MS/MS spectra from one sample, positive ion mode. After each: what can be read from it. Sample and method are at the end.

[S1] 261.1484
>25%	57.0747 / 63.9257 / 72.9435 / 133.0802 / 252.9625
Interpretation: The ion is C16H21O3+. This ion alone may not settle the call. Some main peaks are unassigned, so the spectrum may be mixed. RT 18.1 min. Energy setting: 21.

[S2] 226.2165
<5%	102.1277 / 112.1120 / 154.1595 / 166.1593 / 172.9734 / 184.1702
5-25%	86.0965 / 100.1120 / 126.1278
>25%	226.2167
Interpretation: Best ion formula, uncertain: C14H28NO+. The spectrum may be mixed. RT 18.1 min. Energy setting: 21.
Assigned peaks: 86.0965 C5H12N+ | 100.1120 C6H14N+ | 102.1277 C6H16N+ | 112.1120 C7H14N+ | 126.1278 C8H16N+ | 154.1595 C10H20N+ (loss of C4H8O) | 166.1593 C11H20N+ (loss of C3H8O) | 184.1702 C11H22NO+ (loss of C3H6) | 226.2167 C14H28NO+ (precursor)

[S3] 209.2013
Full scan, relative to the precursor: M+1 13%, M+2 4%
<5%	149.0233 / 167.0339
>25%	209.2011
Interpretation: The ion is C13H25N2+. This scan alone may not settle the call. RT 18.2 min. Energy setting: 21.

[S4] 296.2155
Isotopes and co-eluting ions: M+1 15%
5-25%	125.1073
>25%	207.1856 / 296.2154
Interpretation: Candidate ion formulas, none certain: C16H30N3S+, score 0.85. The first would be C16H29N3S as [M+H]+. If C16H30N3S+: assigned ions: 207.1856 C13H23N2+, 125.1073 C7H13N2+. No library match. RT 18.2 min. Energy setting: 21.

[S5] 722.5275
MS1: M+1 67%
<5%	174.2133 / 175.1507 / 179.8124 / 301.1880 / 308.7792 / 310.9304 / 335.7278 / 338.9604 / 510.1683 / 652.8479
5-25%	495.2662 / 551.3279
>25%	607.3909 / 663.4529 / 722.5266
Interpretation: Precursor loses C3H9N to 663.4529. Candidate ion formulas, none certain: C45H73NO4P+, score 0.25. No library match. RT 18.1 min. Energy setting: 21.

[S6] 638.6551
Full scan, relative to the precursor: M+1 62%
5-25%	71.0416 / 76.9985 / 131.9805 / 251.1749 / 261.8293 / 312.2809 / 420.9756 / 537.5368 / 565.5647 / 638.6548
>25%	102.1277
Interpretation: Candidate ion formulas, none certain: C40H84N3O2+, score 0.17. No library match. RT 18.2 min. Energy setting: 21.

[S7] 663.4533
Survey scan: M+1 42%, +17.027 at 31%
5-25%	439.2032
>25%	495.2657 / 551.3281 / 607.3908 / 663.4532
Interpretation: Likely Tris(2,4-di-tert-butylphenyl)phosphate, CC(C)(C)c1ccc(OP(=O)(Oc2ccc(C(C)(C)C)cc2C(C)(C)C)Oc2ccc(C(C)(C)C)cc2C(C)(C)C)c(C(C)(C)C)c1 (C42H63O4P, [M+H]+). Likely class: Organic phosphoric acids and derivatives. RT 18.2 min. Energy setting: 21.
Assigned peaks: 439.2032 C26H32O4P+ | 495.2657 C30H40O4P+ | 551.3281 C34H48O4P+ | 607.3908 C38H56O4P+ (loss of C4H8) | 663.4532 C42H64O4P+ (precursor)
Structure candidates for C42H63O4P [M+H]+, most likely first: Tris(2,4-di-tert-butylphenyl)phosphate, CC(C)(C)c1ccc(OP(=O)(Oc2ccc(C(C)(C)C)cc2C(C)(C)C)Oc2ccc(C(C)(C)C)cc2C(C)(C)C)c(C(C)(C)C)c1 0.81 | not listed 0.19

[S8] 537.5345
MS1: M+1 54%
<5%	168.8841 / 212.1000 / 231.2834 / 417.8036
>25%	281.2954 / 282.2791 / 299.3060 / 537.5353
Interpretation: [M+H]+ of C34H68N2O2; probably N-[2-(hexadecanoylamino)ethyl]hexadecanamide, CCCCCCCCCCCCCCCC(=O)NCCNC(=O)CCCCCCCCCCCCCCC or a near isomer. Likely class: Fatty Acyls. RT 18.1 min. Energy setting: 21.
Assigned peaks: 281.2954 C18H37N2+ | 282.2791 C18H36NO+ | 299.3060 C18H39N2O+ | 537.5353 C34H69N2O2+ (precursor)
Structure candidates for C34H68N2O2 [M+H]+, most likely first: N-[2-(hexadecanoylamino)ethyl]hexadecanamide, CCCCCCCCCCCCCCCC(=O)NCCNC(=O)CCCCCCCCCCCCCCC 0.72 | 2-hexyl-N-[2-(2-hexyldecanoylamino)ethyl]decanamide, CCCCCCCCC(CCCCCC)C(=O)NCCNC(=O)C(CCCCCC)CCCCCCCC 0.04 | not listed 0.24

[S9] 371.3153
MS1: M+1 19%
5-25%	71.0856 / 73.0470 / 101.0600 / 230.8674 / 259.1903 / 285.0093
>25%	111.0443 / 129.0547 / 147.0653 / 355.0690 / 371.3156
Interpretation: Likely Di(2-ethylhexyl) adipate, CCCCC(CC)COC(=O)CCCCC(=O)OCC(CC)CCCC (C22H42O4, [M+H]+). Likely class: Fatty Acyls. RT 18.1 min. Energy setting: 21.
Assigned peaks: 71.0856 C5H11+ | 101.0600 C5H9O2+ | 111.0443 C6H7O2+ | 129.0547 C6H9O3+ | 147.0653 C6H11O4+ | 259.1903 C14H27O4+ (piece *OC(=O)CCCCC(=O)OCC(CC)CCCC) | 371.3156 C22H43O4+ (precursor)
Structure candidates for C22H42O4 [M+H]+, most likely first: Di(2-ethylhexyl) adipate, CCCCC(CC)COC(=O)CCCCC(=O)OCC(CC)CCCC 0.73 | Dioctyl adipate, CCCCCCCCOC(=O)CCCCC(=O)OCCCCCCCC 0.07 | not listed 0.20

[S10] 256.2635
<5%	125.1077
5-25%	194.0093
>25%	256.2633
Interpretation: The ion is C16H34NO+. Possibly formed in the source. The spectrum may be mixed. RT 18.2 min. Energy setting: 21.

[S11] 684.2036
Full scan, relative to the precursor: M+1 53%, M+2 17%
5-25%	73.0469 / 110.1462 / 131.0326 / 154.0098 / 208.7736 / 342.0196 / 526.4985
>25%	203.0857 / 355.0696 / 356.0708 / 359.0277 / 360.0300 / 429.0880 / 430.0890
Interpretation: Likely siloxane background ion. This scan alone may not settle the call. RT 18.1 min. Energy setting: 21.

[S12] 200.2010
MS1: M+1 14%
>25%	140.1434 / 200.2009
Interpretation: Likely formula C12H25NO ([M+H]+, ion C12H26NO+). RT 18.2 min. Energy setting: 21.
Assigned peaks: 140.1434 C9H18N+ (loss of C3H8O) | 200.2009 C12H26NO+ (precursor)

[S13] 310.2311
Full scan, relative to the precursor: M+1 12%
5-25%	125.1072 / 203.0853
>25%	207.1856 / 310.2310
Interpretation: Tentatively N,N'-dicyclohexylthiomorpholine-4-carboximidamide, C1CCC(N=C(NC2CCCCC2)N2CCSCC2)CC1 (C17H31N3S, [M+H]+). This scan alone may not settle the call. RT 18.1 min. Energy setting: 21.
Assigned peaks: 125.1072 C7H13N2+ | 207.1856 C13H23N2+ | 310.2310 C17H32N3S+ (precursor)
Structure candidates for C17H31N3S [M+H]+, most likely first: N,N'-dicyclohexylthiomorpholine-4-carboximidamide, C1CCC(N=C(NC2CCCCC2)N2CCSCC2)CC1 0.52 | not listed 0.48

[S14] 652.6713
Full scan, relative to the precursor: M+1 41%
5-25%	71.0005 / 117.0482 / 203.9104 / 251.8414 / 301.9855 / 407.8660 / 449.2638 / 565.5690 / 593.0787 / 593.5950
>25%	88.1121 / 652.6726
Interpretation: Candidate ion formulas, none certain: C41H86N3O2+, score 0.09. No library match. RT 18.2 min. Energy setting: 21.

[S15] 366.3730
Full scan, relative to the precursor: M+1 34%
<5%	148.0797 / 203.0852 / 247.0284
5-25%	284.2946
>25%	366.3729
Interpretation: Best ion formula, uncertain: C24H48NO+. RT 18.1 min. Energy setting: 21.
Assigned peaks: 284.2946 C18H38NO+ (loss of C6H10) | 366.3729 C24H48NO+ (precursor)

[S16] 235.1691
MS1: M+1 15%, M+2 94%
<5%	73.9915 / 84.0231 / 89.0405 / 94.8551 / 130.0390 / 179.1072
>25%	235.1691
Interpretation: Best ion formula, uncertain: C15H23O2+. RT 18.2 min. Energy setting: 21.

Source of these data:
Sample origin: Homo sapiens; human cytomegalovirus
Acquired on: Thermo Orbitrap Exploris 240
This injection: method: positive mode, reversed phase C18; treatment: HCMV infection with vehicle (water); strain: primary human foreskin fibroblasts (HFF); time: 72 hours post infection; material: cultured primary fibroblast cells; dna synthesis inhibtor: H20 Time
Dataset: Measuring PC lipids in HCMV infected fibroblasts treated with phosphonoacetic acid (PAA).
